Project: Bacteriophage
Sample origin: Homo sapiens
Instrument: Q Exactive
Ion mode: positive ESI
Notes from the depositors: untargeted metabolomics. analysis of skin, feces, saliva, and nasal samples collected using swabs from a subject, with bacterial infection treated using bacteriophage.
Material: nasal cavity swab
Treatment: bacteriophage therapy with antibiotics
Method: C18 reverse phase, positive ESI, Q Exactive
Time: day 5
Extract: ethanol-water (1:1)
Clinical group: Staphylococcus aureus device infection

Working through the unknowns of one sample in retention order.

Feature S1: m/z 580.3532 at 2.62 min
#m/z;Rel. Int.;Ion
59.0496;3;
69.0338;3;
73.0287;6;C3H5O2+
73.0651;5;C4H9O+
87.0441;100;C4H7O2+
89.0597;43;C4H9O2+
95.0493;4;C6H7O+
113.0595;22;C6H9O2+
117.0909;3;
131.0701;10;C6H11O3+
133.0858;22;C6H13O3+
139.0751;2;
157.0855;4;C8H13O3+
167.0706;2;
175.0965;4;C8H15O4+
177.1123;4;C8H17O4+
201.1121;2;
219.1232;3;
ID: Ion formula probably C24H54NO14+. Likely class: Organooxygen compounds.
Ranked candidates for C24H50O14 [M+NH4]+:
- OCCOCCOCCOCCOCCOCCOCCOCCOCCOCCOCCOCCOO: 0.20
- OCCOCCOCCOCCOCCOCCOOCCOCCOCCOCCOCCOCCO: 0.04
- none of these: 0.76

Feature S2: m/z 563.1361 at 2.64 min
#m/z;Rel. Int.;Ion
58.0902;6;
87.0441;30;C4H7O2+
89.0598;21;C4H9O2+
113.0598;10;C6H9O2+
133.0858;12;C6H13O3+
167.0310;7;C6H8NaO4+
181.0497;9;C9H9O4+
221.0433;10;
229.2230;7;
290.2941;7;
337.2649;7;
358.0941;8;
365.0832;56;C15H18NaO9+
563.1357;100;precursor
ID: Tentatively COc1cc(C(=O)OCC2OC(Oc3c(OC)cc(C(=O)O)cc3OC)C(O)C(O)C2O)cc(OC)c1O or a related isomer (C24H28O14, [M+Na]+). Likely class: Tannins.
Ranked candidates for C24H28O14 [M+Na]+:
- COc1cc(C(=O)OCC2OC(Oc3c(OC)cc(C(=O)O)cc3OC)C(O)C(O)C2O)cc(OC)c1O: 0.43
- COc1cc(C(=O)OCC2OC(OC(=O)c3cc(OC)c(O)c(OC)c3)C(O)C(O)C2O)cc(OC)c1O: 0.28
- none of these: 0.29

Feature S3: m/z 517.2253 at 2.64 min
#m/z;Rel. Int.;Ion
50.9148;5;
53.9556;5;
56.9316;5;
87.0440;34;C4H7O2+
89.0597;80;C4H9O2+
103.0390;79;C4H7O3+
131.0704;9;C6H11O3+
133.0861;39;C6H13O3+
143.1518;6;
147.0651;10;C6H11O4+
205.0481;7;C9H10NaO4+
285.2950;7;
338.3923;8;
365.1078;9;C14H21O11+
481.0920;7;
517.2263;100;precursor
ID: C22H38NaO12+; most likely C22H38O12 as [M+Na]+. No structure assigned.

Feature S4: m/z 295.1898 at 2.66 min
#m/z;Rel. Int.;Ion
71.0495;16;C4H7O+
95.0856;11;C7H11+
121.1010;13;C9H13+
125.0596;28;C7H9O2+
127.1117;21;C8H15O+
151.0389;12;C8H7O3+
155.1064;12;C9H15O2+
163.1118;16;C11H15O+
181.1221;13;C11H17O2+
191.1066;17;C12H15O2+
199.0749;11;
209.1171;100;C12H17O3+
211.0753;36;
235.0757;12;
237.0906;43;
253.0859;21;
277.1210;32;
295.1884;15;precursor
ID: C17H27O4+; most likely C17H26O4 as [M+H]+. No structure assigned.

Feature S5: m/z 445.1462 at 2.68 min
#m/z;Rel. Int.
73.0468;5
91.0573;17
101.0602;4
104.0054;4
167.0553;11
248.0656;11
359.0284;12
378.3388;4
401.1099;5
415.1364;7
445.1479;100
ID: The ion is C21H26NaO9+. May be an in-source fragment.

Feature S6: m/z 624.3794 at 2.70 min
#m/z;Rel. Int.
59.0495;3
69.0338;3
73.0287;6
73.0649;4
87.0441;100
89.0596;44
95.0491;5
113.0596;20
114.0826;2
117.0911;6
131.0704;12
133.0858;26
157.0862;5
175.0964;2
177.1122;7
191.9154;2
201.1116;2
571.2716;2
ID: Small ions: 133.0858 C6H13O3+, 131.0704 C6H11O3+, 117.0911 C6H13O2+, 113.0596 C6H9O2+, 89.0596 C4H9O2+, 87.0441 C4H7O2+, 73.0287 C3H5O2+. No confident formula. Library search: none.

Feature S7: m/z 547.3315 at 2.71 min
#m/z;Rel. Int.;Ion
73.0650;2;
87.0441;11;C4H7O2+
89.0597;100;C4H9O2+
107.0701;4;
131.0701;3;
133.0858;50;C6H13O3+
175.0964;1;
177.1120;10;C8H17O4+
ID: [M+H]+ of C24H50O13; best candidate, uncertain: dodecaethylene glycol, OCCOCCOCCOCCOCCOCCOCCOCCOCCOCCOCCOCCO. Likely class: Organooxygen compounds.
Ranked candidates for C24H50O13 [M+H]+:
- dodecaethylene glycol, OCCOCCOCCOCCOCCOCCOCCOCCOCCOCCOCCOCCO: 0.60
- none of these: 0.40

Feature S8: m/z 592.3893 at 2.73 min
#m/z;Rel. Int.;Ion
79.9638;5;
87.0440;14;C4H7O2+
89.0598;100;C4H9O2+
125.1500;7;
133.0860;75;C6H13O3+
139.0388;12;C7H7O3+
177.1119;13;C8H17O4+
181.0494;38;C9H9O4+
303.0862;9;
534.1091;7;
ID: C26H58NO13+; most likely C26H54O13 as [M+NH4]+. No structure assigned. Likely class: Organooxygen compounds.
Ranked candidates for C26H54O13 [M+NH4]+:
- CCOCCOCCOCCOCCOCCOCCOCCOCCOCCOCCOCCOCCO: 0.16
- OCCOCCOCCOCCOCCOCCCCOCCOCCOCCOCCOCCOCCO: 0.09
- none of these: 0.75

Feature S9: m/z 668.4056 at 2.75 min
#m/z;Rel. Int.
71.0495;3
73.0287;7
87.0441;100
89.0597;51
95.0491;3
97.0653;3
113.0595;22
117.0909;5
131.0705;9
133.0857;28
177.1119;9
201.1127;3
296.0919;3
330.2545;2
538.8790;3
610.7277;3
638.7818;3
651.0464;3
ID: Small ions: 133.0857 C6H13O3+, 131.0705 C6H11O3+, 113.0595 C6H9O2+, 89.0597 C4H9O2+, 87.0441 C4H7O2+, 73.0287 C3H5O2+. No confident formula. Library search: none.

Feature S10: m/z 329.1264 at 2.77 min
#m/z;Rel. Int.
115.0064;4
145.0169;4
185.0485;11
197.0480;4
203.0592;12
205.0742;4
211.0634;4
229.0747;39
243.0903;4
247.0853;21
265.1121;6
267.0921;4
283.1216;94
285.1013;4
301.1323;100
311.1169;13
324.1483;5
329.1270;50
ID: Likely metal adduct ion.

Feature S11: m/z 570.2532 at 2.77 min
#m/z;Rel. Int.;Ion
137.0604;6;C8H9O2+
151.0739;6;
161.0586;5;
163.0750;10;C10H11O2+
167.0702;24;C9H11O3+
181.0510;5;
181.0858;53;C10H13O3+
189.0907;52;C12H13O2+
207.1012;12;C12H15O3+
219.1022;30;C13H15O3+
249.1126;6;C14H17O4+
283.1333;9;C18H19O3+
285.1124;13;C17H17O4+
315.1226;12;C18H19O5+
317.1391;18;C18H21O5+
343.1540;25;C20H23O5+
361.1648;100;C20H25O6+
513.1538;5;
ID: Tentatively COc1cc(C2Oc3c(OC)cc(CCCO)cc3C2COC2OC(CO)C(O)C(O)C2O)cc(OC)c1O or a related isomer (C27H36O12, [M+NH4]+). Likely class: 2-arylbenzofuran flavonoids.

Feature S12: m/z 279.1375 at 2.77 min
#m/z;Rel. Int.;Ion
81.0700;10;C6H9+
103.0544;11;C8H7+
107.0491;40;C7H7O+
109.0648;11;C7H9O+
117.0699;11;C9H9+
123.0439;10;C7H7O2+
129.0702;8;C10H9+
131.0490;60;C9H7O+
132.0568;45;C9H8O+•
133.0647;19;C9H9O+
135.0806;14;C9H11O+
157.0656;7;C11H9O+
185.0966;9;C13H13O+
199.0751;24;C13H11O2+
211.0753;39;C14H11O2+
225.0910;52;C15H13O2+
237.0910;58;C16H13O2+
279.1390;100;precursor
ID: C19H19O2+; most likely C19H18O2 as [M+H]+. No structure assigned.
Ranked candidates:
- Oc1ccc2cc1Oc1ccc(cc1)CCC=CC=CC2 as [M+H]+: 0.26
- Oc1ccc2cc1Oc1ccc(cc1)CCC=CC(O)CC2 as [M+H-H2O]+: 0.04
- none of these: 0.70

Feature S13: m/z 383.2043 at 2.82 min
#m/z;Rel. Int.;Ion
95.0851;2;C7H11+
99.0441;3;C5H7O2+
105.0698;18;C8H9+
109.0649;2;C7H9O+
123.0416;6;C5H8NaO2+
127.1114;2;C8H15O+
137.0595;2;C8H9O2+
165.0900;3;C10H13O2+
167.0686;3;C7H12NaO3+
225.1095;5;C10H18NaO4+
239.1263;3;
251.1249;4;C12H20NaO4+
267.1212;3;C12H20NaO5+
283.1510;3;C13H24NaO5+
325.1622;3;C15H26NaO6+
335.1845;3;
365.1949;12;
383.2028;100;precursor
ID: C18H32NaO7+; most likely C18H32O7 as [M+Na]+. No structure assigned. This scan alone may not settle the call.

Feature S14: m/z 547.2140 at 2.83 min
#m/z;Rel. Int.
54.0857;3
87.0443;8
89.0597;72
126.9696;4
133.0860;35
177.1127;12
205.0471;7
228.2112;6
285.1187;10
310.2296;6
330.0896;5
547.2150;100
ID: Small ions: 133.0860 C6H13O3+, 89.0597 C4H9O2+, 87.0443 C4H7O2+. No confident formula. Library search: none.

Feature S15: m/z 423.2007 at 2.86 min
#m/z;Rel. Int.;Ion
107.0491;5;C7H7O+
131.0491;5;C9H7O+
133.0648;4;
137.0594;3;
145.0648;2;
151.0754;4;C9H11O2+
161.0596;9;C10H9O2+
163.0753;17;C10H11O2+
167.0702;100;C9H11O3+
177.0910;2;
179.0704;3;
181.0857;6;C10H13O3+
187.0754;3;
193.0858;22;C11H13O3+
201.0911;2;
233.1171;3;
355.1533;2;
423.1973;3;precursor
ID: [M+H]+ of C22H30O8; best candidate, uncertain: 5,5'-Dimethoxysecoisolariciresinol, COc1cc(CC(CO)C(CO)Cc2cc(OC)c(O)c(OC)c2)cc(OC)c1O. Likely class: Dibenzylbutane lignans.
Ranked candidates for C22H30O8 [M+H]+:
- 5,5'-Dimethoxysecoisolariciresinol, COc1cc(CC(CO)C(CO)Cc2cc(OC)c(O)c(OC)c2)cc(OC)c1O: 0.56
- COc1cc(CC(O)C(O)CC(O)CCc2cc(OC)c(O)c(OC)c2)ccc1O: 0.04
- none of these: 0.40
